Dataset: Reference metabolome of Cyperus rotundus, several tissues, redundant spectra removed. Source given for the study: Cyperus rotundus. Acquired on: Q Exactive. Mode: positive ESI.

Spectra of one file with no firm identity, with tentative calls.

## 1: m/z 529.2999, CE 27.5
81.0705:999[C6H9+] 261.2213:951[C18H29O+] 67.0550:945[C5H7+] 353.2684:813[C21H37O4+] 95.0860:778[C7H11+] 93.0703:600[C7H9+] 79.0549:467[C6H7+] 107.0859:457[C8H11+] 109.1015:410[C8H13+] 121.1012:366[C9H13+] 256.2629:323 243.2109:275[C18H27+] 91.0548:273[C7H7+] 335.2581:271[C21H35O3+] 135.1166:270[C10H15+] 131.0853:248[C10H11+] 105.0703:246[C8H9+] 149.1325:235[C11H17+] 123.1169:222[C9H15+] 119.0857:221[C9H11+] 145.1007:207[C11H13+] 55.0551:203[C4H7+]
Annotation: Likely formula C27H44O10 ([M+H]+, ion C27H45O10+). Class: Fatty Acyls.
Candidates for C27H44O10 [M+H]+, with the chance of each: CCC=CCC=CCC=CCCCCCCCC(=O)OCC(O)COC1OC(C(=O)O)C(O)C(O)C1O (in silico), p=13% | other, p=87%

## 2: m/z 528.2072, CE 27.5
207.0650:999[C11H11O4+] 245.1172:902[C15H17O3+] 85.0290:368[C4H5O2+] 69.0706:291[C5H9+] 263.1272:284[C15H19O4+] 67.0550:248[C5H7+] 353.1006:241 127.0390:237[C6H7O3+] 79.0548:225[C6H7+] 189.0547:220[C11H9O3+] 83.0498:211[C5H7O+] 111.0442:207[C6H7O2+] 93.0704:203[C7H9+] 69.0344:198[C4H5O+] 177.0547:197[C10H9O3+] 81.0341:191[C5H5O+] 163.1116:190[C11H15O+] 109.0287:189[C6H5O2+] 105.0702:177[C8H9+] 81.0705:145[C6H9+] 107.0857:143[C8H11+] 97.0287:142[C5H5O2+]
Annotation: Tentative composition C24H34NO12+.

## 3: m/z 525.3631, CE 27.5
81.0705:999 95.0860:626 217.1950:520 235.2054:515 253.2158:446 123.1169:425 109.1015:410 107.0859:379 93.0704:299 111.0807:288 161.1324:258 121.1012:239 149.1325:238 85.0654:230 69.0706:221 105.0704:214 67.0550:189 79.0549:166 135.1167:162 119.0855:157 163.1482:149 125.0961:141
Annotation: Small ions: 163.1482 C12H19+, 161.1324 C12H17+, 149.1325 C11H17+, 135.1167 C10H15+, 125.0961 C8H13O+, 123.1169 C9H15+, 121.1012 C9H13+, 119.0855 C9H11+, 111.0807 C7H11O+, 109.1015 C8H13+, 107.0859 C8H11+, 105.0704 C8H9+, 95.0860 C7H11+, 93.0704 C7H9+, 85.0654 C5H9O+. Formula: undetermined. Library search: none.

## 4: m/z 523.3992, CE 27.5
523.3993:999[precursor] 81.0341:440[C5H5O+] 211.1327:409[C12H19O3+] 193.1224:405[C12H17O2+] 57.0707:392[C4H9+] 81.0705:338[C6H9+] 95.0860:305[C7H11+] 71.0862:280[C5H11+] 67.0550:264[C5H7+] 83.0861:248[C6H11+] 85.0290:180[C4H5O2+] 91.0547:167[C7H7+] 79.0549:164[C6H7+] 95.0497:162[C6H7O+] 85.1018:157[C6H13+] 55.0550:145[C4H7+] 105.0702:141[C8H9+] 93.0704:123[C7H9+] 69.0706:117[C5H9+] 109.1015:115[C8H13+] 119.0858:102[C9H11+] 175.1116:80[C12H15O+]
Annotation: Tentative composition C31H55O6+.

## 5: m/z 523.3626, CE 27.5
245.1383:999[C12H21O5+] 81.0705:966[C6H9+] 97.1016:910[C7H13+] 67.0550:843[C5H7+] 227.1275:784[C12H19O4+] 125.0962:759[C8H13O+] 55.0551:743[C4H7+] 189.1120:707[C9H17O4+] 261.2210:660[C18H29O+] 79.0548:597[C6H7+] 93.0704:594[C7H9+] 95.0860:577[C7H11+] 107.0859:574[C8H11+] 335.2577:570[C21H35O3+] 83.0861:482[C6H11+] 109.1014:316[C8H13+] 69.0706:256[C5H9+] 91.0548:251[C7H7+] 505.3524:232[C30H49O6+ loss of H2O] 121.1013:228[C9H13+] 105.0703:211[C8H9+] 57.0343:181[C3H5O+]
Annotation: Tentative composition C30H51O7+.

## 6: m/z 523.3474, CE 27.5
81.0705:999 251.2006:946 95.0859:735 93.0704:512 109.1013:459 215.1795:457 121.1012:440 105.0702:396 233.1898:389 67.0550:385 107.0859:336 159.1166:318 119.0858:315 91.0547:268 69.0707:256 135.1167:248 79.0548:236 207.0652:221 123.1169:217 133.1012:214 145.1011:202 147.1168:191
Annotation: Small ions: 159.1166 C12H15+, 147.1168 C11H15+, 145.1011 C11H13+, 135.1167 C10H15+, 133.1012 C10H13+, 123.1169 C9H15+, 121.1012 C9H13+, 119.0858 C9H11+, 109.1013 C8H13+, 107.0859 C8H11+, 105.0702 C8H9+, 95.0859 C7H11+, 93.0704 C7H9+, 91.0547 C7H7+, 79.0548 C6H7+. Possible markers: 91.0547 (benzyl or tropylium). Formula: undetermined. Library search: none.

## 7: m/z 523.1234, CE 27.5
523.1232:999[precursor] 287.0549:174[C15H11O6+] 299.0546:169[C16H11O6+] 216.0415:122[C12H8O4+•] 491.0968:112[C26H19O10+ loss of CH4O] 476.0739:68[C25H16O10+•] 137.0599:65[C8H9O2+] 153.0183:63[C7H5O4+] 315.0494:62[C16H11O7+] 327.0487:52 403.0800:49 431.0763:46[C24H15O8+ loss of C3H8O3] 448.0805:45[C24H16O9+•] 419.0761:40[C23H15O8+] 449.0872:38[C24H17O9+ loss of C3H6O2] 301.0698:37 286.0464:36[C15H10O6+•] 463.1021:32[C25H19O9+ loss of C2H4O2] 147.0440:31[C9H7O2+] 242.0577:26[C14H10O4+•] 259.0608:26[C14H11O5+] 302.0423:25[C15H10O7+•]
Annotation: Tentative composition C27H23O11+.

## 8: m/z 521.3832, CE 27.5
227.1276:999[C12H19O4+] 521.3829:564[precursor] 95.0860:440[C7H11+] 163.1119:417[C11H15O+] 93.0703:299[C7H9+] 135.1168:276[C10H15+] 81.0705:218[C6H9+] 107.0858:206[C8H11+] 79.0549:205[C6H7+] 67.0550:194[C5H7+] 57.0707:190[C4H9+] 145.1008:179[C11H13+] 181.1221:144[C11H17O2+] 55.0550:134[C4H7+] 71.0863:126[C5H11+] 69.0707:103[C5H9+] 121.1014:97[C9H13+] 83.0860:89[C6H11+] 91.0546:86[C7H7+] 109.1013:80[C8H13+] 105.0701:66[C8H9+] 117.0697:60[C9H9+]
Annotation: Tentative composition C31H53O6+.

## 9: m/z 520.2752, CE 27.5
121.1013:999[C9H13+] 55.0551:623[C4H7+] 93.0704:359[C7H9+] 81.0704:306[C6H9+] 219.1740:289[C15H23O+] 69.0705:288[C5H9+] 107.0859:260[C8H11+] 105.0702:255[C8H9+] 135.1171:242[C10H15+] 139.1116:193[C9H15O+] 95.0862:177[C7H11+] 91.0548:164[C7H7+] 145.1011:161[C11H13+] 119.0857:149[C9H11+] 109.0650:143[C7H9O+] 133.1010:131[C10H13+] 123.1170:129[C9H15+] 159.1169:119[C12H15+] 95.0496:110[C6H7O+] 69.0341:108[C4H5O+] 201.1642:105[C15H21+] 79.0547:98[C6H7+]
Annotation: Likely formula C24H38O11 ([M+NH4]+, ion C24H42NO11+).

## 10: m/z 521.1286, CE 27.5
345.0966:999[C18H17O7+] 329.0652:278[C17H13O7+] 330.0728:127[C17H14O7+•] 284.0674:64 521.1284:43[precursor]
Annotation: Tentatively COc1cc(-c2cc(=O)c3c(O)cc(OC4OC(C(=O)O)C(O)C(O)C4O)cc3o2)cc(OC)c1OC or a related isomer (C24H24O13, [M+H]+). Class: Flavonoids.
Candidates for C24H24O13 [M+H]+, with the chance of each: COc1cc(-c2cc(=O)c3c(O)cc(OC4OC(C(=O)O)C(O)C(O)C4O)cc3o2)cc(OC)c1OC, p=37% | other, p=63%

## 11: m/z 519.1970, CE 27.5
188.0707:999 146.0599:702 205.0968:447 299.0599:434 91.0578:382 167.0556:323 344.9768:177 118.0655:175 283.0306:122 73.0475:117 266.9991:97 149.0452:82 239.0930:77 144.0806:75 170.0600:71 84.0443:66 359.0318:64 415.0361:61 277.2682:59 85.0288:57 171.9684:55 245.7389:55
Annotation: Small ions: 144.0806 C10H10N+, 118.0655 C8H8N+, 85.0288 C4H5O2+, 84.0443 C4H6NO+. Formula: undetermined. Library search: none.

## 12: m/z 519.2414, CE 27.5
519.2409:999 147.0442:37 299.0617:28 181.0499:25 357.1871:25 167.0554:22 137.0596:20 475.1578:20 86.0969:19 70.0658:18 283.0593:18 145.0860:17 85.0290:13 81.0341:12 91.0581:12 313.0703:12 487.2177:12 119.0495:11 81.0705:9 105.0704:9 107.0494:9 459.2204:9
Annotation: Mass differences fit C2H4O2 to 459.2204. Small ions: 145.0860 C7H13O3+, 107.0494 C7H7O+, 105.0704 C8H9+, 86.0969 C5H12N+, 85.0290 C4H5O2+, 81.0341 C5H5O+. Possible markers: 86.0969 (leucine or isoleucine immonium). Formula: undetermined. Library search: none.

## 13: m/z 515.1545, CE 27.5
177.0544:999[C10H9O3+] 145.0282:498[C9H5O2+] 117.0336:196[C8H5O+] 303.0858:86[C16H15O6+] 149.0595:68[C9H9O2+] 89.0390:67[C7H5+] 109.0286:47[C6H5O2+] 127.0389:46[C6H7O3+]
Annotation: Likely formula C26H26O11 ([M+H]+, ion C26H27O11+). Class: Cinnamic acids and derivatives.
Candidates for C26H28O12 [M+H-H2O]+, with the chance of each: COc1cc(C=CC(=O)OC2C(O)C(O)C(O)C(OC(=O)C=Cc3ccc(O)c(OC)c3)C2O)ccc1O, p=9% | COc1cc(C=CC(=O)OC2C(O)C(O)C(OC(=O)C=Cc3ccc(O)c(OC)c3)C(O)C2O)ccc1O, p=6% | other, p=85%

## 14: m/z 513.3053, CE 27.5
67.0550:999[C5H7+] 81.0705:972[C6H9+] 95.0860:846[C7H11+] 337.2734:567[C21H37O3+] 85.0289:478[C4H5O2+] 263.2367:402[C18H31O+] 69.0706:394[C5H9+] 109.1014:365[C8H13+] 93.0703:344[C7H9+] 79.0548:335[C6H7+] 141.0180:306[C6H5O4+] 55.0550:296[C4H7+] 513.3039:268[precursor] 73.0291:250[C3H5O2+] 57.0342:243[C3H5O+] 83.0862:239[C6H11+] 113.0235:224[C5H5O3+] 91.0547:223[C7H7+] 105.0701:211[C8H9+] 71.0135:206[C3H3O2+] 245.2265:195[C18H29+] 123.1169:179[C9H15+]
Annotation: Tentatively CCCCCCCCC=CCCCCCCCC(=O)OCC(O)COC(=O)CC(O)(CC(=O)O)C(=O)O or a related isomer (C27H46O10, [M+H-H2O]+). Class: Fatty Acyls.

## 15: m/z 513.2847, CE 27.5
147.0439:999[C9H7O2+] 119.0493:209[C8H7O+] 91.0548:127[C7H7+] 69.0706:44[C5H9+] 67.0550:37 79.0549:34 93.0703:31
Annotation: Tentative composition C30H41O7+.
